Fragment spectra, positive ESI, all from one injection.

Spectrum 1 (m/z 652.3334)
136.076 23 C8H10NO+
183.147 21
211.144 33 C11H19N2O2+
233.128 11 C13H17N2O2+
261.121 10
279.133 100 C14H19N2O4+
280.137 14
374.208 15
442.194 12
539.251 6
652.339 24 C34H46N5O8+ precursor
What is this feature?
[M+H]+ of C34H45N5O8; a weak lead is CC(C)CC(N)C(=O)N1CCCC1C(=O)NC(Cc1ccc(O)cc1)C(=O)N1CCCC1C(=O)NC(Cc1ccc(O)cc1)C(=O)O or something close to it. Retention 232 s.
Ranked candidates for C34H45N5O8 [M+H]+: CC(C)CC(N)C(=O)N1CCCC1C(=O)NC(Cc1ccc(O)cc1)C(=O)N1CCCC1C(=O)NC(Cc1ccc(O)cc1)C(=O)O 24% | CCC(C)C(N)C(=O)N1CCCC1C(=O)NC(Cc1ccc(O)cc1)C(=O)N1CCCC1C(=O)NC(Cc1ccc(O)cc1)C(=O)O (in silico) 4% | not listed 72%

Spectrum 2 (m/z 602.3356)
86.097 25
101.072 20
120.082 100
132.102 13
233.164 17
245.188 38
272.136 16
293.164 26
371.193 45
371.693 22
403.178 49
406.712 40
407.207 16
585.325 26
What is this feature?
Small ions: 120.082 C8H10N+, 101.072 C4H9N2O+, 86.097 C5H12N+. Retention 282 s.

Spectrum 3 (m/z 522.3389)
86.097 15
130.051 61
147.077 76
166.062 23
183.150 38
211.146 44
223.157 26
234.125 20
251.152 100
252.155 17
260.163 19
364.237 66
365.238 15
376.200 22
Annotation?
Small ions: 86.097 C5H12N+. Retention 286 s.

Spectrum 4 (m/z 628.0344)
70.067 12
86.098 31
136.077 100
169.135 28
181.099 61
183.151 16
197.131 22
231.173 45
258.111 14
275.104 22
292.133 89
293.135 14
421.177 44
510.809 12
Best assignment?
Small ions: 169.135 C9H17N2O+, 86.098 C5H12N+. Retention 293 s.

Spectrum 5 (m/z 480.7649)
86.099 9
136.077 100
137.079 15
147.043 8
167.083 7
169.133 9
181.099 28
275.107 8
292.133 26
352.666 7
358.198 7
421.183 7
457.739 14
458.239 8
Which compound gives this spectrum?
Unknown. Retention 293 s.

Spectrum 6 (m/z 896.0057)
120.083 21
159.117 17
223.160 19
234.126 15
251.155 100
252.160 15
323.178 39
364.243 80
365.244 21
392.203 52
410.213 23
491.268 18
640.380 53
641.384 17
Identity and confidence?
Small ions: 159.117 C12H15+. Retention 319 s.

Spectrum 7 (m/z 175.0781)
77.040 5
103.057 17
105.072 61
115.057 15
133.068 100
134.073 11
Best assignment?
Neutral losses: C2H2O to 133.068, C2H4O2 to 115.057. Formula candidates: C8H15O2S+ (score 0.65, explains 82%). Under C8H15O2S+: main product ions: 133.068 C6H13OS+, 115.057 C6H11S+, 105.072 C5H13S+, 103.057 C5H11S+. Retention 339 s.

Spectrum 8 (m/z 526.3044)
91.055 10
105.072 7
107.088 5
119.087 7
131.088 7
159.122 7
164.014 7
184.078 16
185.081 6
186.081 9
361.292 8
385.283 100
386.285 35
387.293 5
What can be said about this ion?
Neutral losses: C2H8NO4P to 385.283. Small ions: 159.122 C6H15N4O+. Retention 404 s.

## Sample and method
Source given for the study: food metagenome
Mass spectrometer: maXis
Extract: ethanol-water
Method: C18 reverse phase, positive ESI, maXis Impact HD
Material: food
Title: GFOP - Food - Plate1-26;28
